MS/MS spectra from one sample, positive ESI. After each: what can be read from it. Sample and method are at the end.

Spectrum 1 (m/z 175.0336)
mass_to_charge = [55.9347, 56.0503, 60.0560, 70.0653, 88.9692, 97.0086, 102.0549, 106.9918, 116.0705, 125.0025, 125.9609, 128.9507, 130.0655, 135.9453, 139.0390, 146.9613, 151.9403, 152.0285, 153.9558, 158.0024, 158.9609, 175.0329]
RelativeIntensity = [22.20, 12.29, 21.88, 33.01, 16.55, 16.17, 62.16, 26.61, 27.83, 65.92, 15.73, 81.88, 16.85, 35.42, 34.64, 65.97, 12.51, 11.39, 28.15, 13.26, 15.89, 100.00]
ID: No annotation. Observed at 1.0 min.

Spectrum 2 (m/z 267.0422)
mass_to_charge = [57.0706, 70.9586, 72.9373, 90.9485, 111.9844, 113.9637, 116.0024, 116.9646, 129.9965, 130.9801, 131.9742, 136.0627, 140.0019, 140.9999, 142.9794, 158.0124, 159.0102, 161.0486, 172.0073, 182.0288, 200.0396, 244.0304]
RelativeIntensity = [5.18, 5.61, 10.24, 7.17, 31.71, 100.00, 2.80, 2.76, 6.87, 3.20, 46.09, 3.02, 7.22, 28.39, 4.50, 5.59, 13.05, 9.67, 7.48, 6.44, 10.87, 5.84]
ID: Probably not a sample metabolite as such: iron adduct ion, FeC10H15N2O3+. Confidence 0.91. Observed at 1.0 min.

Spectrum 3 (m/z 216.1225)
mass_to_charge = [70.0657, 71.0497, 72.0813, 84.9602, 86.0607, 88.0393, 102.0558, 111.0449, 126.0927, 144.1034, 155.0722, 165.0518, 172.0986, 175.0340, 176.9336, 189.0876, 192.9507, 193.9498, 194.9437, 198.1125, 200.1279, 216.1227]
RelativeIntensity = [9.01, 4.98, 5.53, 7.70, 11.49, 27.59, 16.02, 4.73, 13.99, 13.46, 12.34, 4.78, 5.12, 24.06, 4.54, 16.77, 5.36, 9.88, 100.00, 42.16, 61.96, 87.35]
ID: Tentative composition C10H18NO4+. A better scan would help confirm this. Observed at 1.0 min.

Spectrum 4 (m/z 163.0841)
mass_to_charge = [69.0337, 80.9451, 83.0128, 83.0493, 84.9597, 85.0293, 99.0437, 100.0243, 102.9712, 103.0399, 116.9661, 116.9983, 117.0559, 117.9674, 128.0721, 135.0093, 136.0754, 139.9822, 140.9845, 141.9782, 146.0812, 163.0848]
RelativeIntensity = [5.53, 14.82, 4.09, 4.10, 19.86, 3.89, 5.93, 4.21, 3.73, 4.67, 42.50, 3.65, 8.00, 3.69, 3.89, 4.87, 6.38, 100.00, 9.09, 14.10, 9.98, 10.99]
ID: Fragments with one fitting formula: 146.0812 C6H12NO3+, 69.0337 C4H5O+. Observed at 1.1 min.

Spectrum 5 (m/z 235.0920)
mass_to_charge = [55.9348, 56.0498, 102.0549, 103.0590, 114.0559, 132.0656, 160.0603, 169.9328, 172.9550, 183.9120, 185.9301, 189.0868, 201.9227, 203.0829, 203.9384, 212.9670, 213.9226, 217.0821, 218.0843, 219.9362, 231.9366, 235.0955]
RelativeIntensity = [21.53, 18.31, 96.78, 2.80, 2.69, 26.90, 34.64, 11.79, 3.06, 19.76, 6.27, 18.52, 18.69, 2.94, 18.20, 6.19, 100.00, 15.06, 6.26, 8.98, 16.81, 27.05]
assignment = ["", "C3H6N+ (C5H9NO6 lost)", "C4H8NO2+ (C4H7NO4 lost)", "", "", "C5H10NO3+ (C3H5NO3 lost)", "C6H10NO4+ (C2H5NO2 lost)", "", "", "", "", "C7H13N2O4+ (CH2O2 lost)", "", "", "", "", "", "C8H13N2O5+ (H2O lost)", "", "", "", ""]
ID: The ion is C8H15N2O6+. Likely class: Carboxylic acids and derivatives. Confidence 1.00. Observed at 1.1 min.

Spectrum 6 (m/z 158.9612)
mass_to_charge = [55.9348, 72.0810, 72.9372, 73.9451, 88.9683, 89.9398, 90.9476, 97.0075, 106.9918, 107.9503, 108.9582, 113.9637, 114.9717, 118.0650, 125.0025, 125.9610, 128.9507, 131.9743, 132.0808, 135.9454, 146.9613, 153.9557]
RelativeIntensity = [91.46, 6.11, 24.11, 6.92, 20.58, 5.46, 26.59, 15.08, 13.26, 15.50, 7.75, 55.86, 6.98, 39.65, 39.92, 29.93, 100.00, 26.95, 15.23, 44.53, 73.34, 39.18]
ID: Likely inorganic or metal-containing ion. Confidence 0.80. Observed at 1.1 min.

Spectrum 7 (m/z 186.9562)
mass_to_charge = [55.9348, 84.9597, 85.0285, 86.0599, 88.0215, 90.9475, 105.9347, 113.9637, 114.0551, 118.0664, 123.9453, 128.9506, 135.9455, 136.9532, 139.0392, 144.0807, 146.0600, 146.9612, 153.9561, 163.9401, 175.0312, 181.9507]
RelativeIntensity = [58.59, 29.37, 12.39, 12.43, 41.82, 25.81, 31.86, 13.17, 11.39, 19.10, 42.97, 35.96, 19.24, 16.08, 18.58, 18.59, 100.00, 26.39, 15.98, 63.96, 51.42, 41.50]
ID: Likely inorganic or metal-containing ion. Confidence 0.80. Observed at 1.1 min.

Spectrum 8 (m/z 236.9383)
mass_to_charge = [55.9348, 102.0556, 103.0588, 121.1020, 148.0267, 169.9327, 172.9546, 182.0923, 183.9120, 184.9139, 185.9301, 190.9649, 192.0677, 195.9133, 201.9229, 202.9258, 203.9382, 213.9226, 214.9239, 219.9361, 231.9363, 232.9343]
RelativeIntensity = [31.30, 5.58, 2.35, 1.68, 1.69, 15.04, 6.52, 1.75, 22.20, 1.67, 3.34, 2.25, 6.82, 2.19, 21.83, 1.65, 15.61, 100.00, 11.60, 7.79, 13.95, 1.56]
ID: Likely inorganic or metal-containing ion. Confidence 0.80. Observed at 1.1 min.

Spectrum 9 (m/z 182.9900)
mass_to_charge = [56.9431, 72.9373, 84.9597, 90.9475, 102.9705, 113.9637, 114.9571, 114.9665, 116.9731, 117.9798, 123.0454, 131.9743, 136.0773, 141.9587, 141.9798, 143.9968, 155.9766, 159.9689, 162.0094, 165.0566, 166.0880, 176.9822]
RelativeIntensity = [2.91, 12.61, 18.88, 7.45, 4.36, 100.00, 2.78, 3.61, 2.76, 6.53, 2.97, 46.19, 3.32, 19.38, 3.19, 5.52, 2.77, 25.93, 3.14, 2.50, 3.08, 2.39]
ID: Likely inorganic or metal-containing ion. Confidence 0.80. Observed at 1.1 min.

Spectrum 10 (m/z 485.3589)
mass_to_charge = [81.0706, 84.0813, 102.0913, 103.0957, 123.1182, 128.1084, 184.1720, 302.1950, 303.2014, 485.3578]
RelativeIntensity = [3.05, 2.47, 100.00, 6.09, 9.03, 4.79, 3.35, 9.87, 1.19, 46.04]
assignment = ["", "", "C5H12NO+", "", "", "", "", "C15H28NO5+ (C11H21NO lost)", "", "C26H49N2O6+ precursor"]
ID: [M+H]+ of C26H48N2O6, probably CC1(C)CC(OC(=O)CCC(=O)OC2CC(C)(C)N(CCO)C(C)(C)C2)CC(C)(C)N1CCO. Likely class: Piperidines. Confidence 0.72. Observed at 1.1 min.
Candidates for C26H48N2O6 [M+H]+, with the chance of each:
- CC1(C)CC(OC(=O)CCC(=O)OC2CC(C)(C)N(CCO)C(C)(C)C2)CC(C)(C)N1CCO 0.72
- CCON1C(C)(C)CC(OC(=O)CCC(=O)OC2CC(C)(C)N(OCC)C(C)(C)C2)CC1(C)C 0.04
- something else 0.24

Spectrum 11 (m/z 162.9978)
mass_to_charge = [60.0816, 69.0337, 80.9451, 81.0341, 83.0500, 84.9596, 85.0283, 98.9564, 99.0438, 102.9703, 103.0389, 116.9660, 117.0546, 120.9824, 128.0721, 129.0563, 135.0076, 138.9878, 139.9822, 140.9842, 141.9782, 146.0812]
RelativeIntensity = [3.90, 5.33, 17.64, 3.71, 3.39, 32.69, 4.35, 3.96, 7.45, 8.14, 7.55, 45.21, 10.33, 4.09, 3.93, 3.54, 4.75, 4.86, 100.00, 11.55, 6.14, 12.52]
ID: Likely inorganic or metal-containing ion. A better scan would help confirm this. Confidence 0.78. Observed at 1.1 min.

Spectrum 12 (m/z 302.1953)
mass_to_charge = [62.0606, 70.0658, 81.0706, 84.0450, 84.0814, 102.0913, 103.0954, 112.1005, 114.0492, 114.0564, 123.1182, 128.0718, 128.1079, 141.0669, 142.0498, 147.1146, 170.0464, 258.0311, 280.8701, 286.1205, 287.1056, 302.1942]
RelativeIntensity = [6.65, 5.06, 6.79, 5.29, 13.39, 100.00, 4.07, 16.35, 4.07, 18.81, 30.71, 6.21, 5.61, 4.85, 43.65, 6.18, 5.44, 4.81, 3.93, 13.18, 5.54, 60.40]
assignment = ["C2H8NO+", "C4H8N+", "C6H9+", "C4H6NO+", "C5H10N+", "C5H12NO+", "", "", "", "", "", "", "C7H14NO+ (C8H14O4 lost)", "", "C6H8NO3+ (C9H20O2 lost)", "", "", "", "", "", "", "C15H28NO5+ precursor"]
ID: Tentative composition C15H28NO5+. Confidence 0.79. Observed at 1.1 min.
Candidates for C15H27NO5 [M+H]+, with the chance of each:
- CC1(C)CC(OC(=O)CCC(=O)O)CC(C)(C)N1CCO 0.18
- CCON1C(C)(C)CC(OC(=O)CCC(=O)O)CC1(C)C 0.03
- something else 0.79

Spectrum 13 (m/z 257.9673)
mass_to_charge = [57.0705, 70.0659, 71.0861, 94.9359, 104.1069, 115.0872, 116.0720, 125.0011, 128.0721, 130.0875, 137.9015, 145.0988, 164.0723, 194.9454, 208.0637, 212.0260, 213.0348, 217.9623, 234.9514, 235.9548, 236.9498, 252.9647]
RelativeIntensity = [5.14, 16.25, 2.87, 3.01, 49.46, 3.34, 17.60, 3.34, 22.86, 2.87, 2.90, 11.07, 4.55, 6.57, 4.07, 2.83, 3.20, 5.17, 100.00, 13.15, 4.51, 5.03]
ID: Likely inorganic or metal-containing ion. A better scan would help confirm this. Confidence 0.78. Observed at 1.1 min.

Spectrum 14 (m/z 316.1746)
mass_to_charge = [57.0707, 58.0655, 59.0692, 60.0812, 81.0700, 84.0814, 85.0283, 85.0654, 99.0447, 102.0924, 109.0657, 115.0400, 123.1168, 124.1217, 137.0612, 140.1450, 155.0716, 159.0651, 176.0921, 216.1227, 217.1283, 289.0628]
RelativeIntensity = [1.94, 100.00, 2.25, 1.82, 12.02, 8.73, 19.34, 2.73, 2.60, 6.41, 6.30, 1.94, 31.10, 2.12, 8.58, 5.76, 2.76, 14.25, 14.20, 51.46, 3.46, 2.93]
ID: Candidate ion formulas, none certain: C15H26NO6+, score 0.72. Under C15H26NO6+: fragments: 216.1227 C10H18NO4+, 176.0921 C7H14NO4+, 159.0651 C7H11O4+, 123.1168 C9H15+, 109.0657 C7H9O+, 85.0283 C4H5O2+, 84.0814 C5H10N+, 81.0700 C6H9+, 58.0655 C3H8N+. Observed at 1.1 min.

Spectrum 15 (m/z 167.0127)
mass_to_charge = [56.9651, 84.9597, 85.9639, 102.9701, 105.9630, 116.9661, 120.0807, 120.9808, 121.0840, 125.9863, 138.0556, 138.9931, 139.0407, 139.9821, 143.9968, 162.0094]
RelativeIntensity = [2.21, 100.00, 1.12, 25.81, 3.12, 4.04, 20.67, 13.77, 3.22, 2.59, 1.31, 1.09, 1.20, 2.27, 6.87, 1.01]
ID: Likely inorganic or metal-containing ion. Confidence 0.80. Observed at 1.2 min.

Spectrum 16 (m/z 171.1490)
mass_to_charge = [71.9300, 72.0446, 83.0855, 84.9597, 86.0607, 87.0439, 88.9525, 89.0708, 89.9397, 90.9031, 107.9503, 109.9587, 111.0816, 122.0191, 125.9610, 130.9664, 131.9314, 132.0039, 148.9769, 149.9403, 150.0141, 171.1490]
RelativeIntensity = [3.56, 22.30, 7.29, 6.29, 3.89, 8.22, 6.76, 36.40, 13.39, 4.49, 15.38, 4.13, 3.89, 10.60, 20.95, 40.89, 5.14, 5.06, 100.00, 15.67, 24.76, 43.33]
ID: Tentative composition C9H19N2O+. A better scan would help confirm this. Some main peaks are unassigned, so the spectrum may be mixed. Observed at 1.2 min.

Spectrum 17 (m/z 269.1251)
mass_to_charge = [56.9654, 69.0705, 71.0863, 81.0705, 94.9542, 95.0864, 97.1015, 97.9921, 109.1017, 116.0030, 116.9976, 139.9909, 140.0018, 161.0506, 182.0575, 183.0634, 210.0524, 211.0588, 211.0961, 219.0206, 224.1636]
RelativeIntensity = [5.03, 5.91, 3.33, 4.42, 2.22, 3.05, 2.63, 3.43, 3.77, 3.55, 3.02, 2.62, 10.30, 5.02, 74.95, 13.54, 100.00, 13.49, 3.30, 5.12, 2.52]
assignment = ["", "C5H9+", "", "C6H9+ (C8H9N2NaO2 lost)", "", "", "", "", "", "", "", "", "", "", "C10H9NNaO+ (C4H9NO lost)", "", "C11H9NNaO2+ (C3H9N lost)", "", "", "", ""]
ID: [M+Na]+ of C14H18N2O2, probably Hypaphorine, C[N+](C)(C)C(Cc1c[nH]c2ccccc12)C(=O)O. Confidence 0.79. Observed at 1.2 min.
Candidates, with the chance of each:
- Hypaphorine, C[N+](C)(C)C(Cc1c[nH]c2ccccc12)C(=O)O as [M+Na]+ 0.79
- 3-(1H-indol-3-yl)-2-(propylamino)propanoic acid, CCCNC(Cc1c[nH]c2ccccc12)C(=O)O as [M+Na]+ 0.07
- something else 0.14

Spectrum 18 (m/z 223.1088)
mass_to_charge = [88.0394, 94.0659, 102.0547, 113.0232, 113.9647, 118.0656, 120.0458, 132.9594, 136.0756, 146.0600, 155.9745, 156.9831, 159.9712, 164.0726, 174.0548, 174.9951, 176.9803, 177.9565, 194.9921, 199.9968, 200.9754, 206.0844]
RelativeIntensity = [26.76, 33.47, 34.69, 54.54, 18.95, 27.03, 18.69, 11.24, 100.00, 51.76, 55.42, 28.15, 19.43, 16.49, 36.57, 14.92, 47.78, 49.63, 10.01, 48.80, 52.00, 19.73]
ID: The ion is C11H15N2O3+. A better scan would help confirm this. Observed at 1.2 min.

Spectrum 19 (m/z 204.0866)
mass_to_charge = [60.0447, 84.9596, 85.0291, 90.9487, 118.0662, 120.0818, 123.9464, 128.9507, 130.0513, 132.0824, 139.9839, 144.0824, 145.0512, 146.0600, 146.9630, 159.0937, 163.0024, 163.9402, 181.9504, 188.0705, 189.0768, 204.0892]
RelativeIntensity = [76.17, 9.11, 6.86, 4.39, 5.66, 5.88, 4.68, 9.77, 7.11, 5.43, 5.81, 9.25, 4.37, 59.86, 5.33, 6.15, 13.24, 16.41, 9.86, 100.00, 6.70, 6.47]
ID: Tentative composition C8H14NO5+. The call may need more than this one scan. Some main peaks are unassigned, so the spectrum may be mixed. Observed at 1.2 min.

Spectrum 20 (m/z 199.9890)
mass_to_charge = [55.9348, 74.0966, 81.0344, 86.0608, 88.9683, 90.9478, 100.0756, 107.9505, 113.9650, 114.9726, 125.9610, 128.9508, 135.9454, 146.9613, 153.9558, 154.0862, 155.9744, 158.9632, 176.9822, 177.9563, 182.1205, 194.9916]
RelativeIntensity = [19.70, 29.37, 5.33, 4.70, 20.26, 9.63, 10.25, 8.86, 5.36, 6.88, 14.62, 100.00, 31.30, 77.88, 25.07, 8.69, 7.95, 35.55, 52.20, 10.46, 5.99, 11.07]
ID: Likely inorganic or metal-containing ion. Confidence 0.80. Observed at 1.3 min.

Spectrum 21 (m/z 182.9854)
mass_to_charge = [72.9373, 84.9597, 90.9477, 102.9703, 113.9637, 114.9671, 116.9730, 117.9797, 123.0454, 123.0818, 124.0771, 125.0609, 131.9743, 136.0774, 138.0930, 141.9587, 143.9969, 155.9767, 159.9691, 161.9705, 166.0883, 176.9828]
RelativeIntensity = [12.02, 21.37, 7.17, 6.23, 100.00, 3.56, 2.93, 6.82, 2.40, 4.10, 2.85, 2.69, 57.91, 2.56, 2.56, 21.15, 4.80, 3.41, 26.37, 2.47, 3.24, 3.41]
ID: Likely inorganic or metal-containing ion. Confidence 0.80. Observed at 1.3 min.

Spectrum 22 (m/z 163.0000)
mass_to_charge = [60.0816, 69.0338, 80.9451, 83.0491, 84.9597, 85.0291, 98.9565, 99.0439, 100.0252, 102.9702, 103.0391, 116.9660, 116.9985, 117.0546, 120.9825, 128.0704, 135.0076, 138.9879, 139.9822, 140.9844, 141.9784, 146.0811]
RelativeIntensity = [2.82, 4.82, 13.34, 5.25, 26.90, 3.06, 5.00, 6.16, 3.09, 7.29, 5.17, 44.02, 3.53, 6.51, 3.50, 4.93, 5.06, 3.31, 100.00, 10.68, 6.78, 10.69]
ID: Likely inorganic or metal-containing ion. Confidence 0.80. Observed at 1.3 min.

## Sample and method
Source: Homo sapiens
Acquired on: Q Exactive
Preparation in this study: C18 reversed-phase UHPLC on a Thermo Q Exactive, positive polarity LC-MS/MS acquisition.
Material: blood plasma
Method: C18 RP-UHPLC, positive mode, Q Exactive
Title: ONR HumanStudy
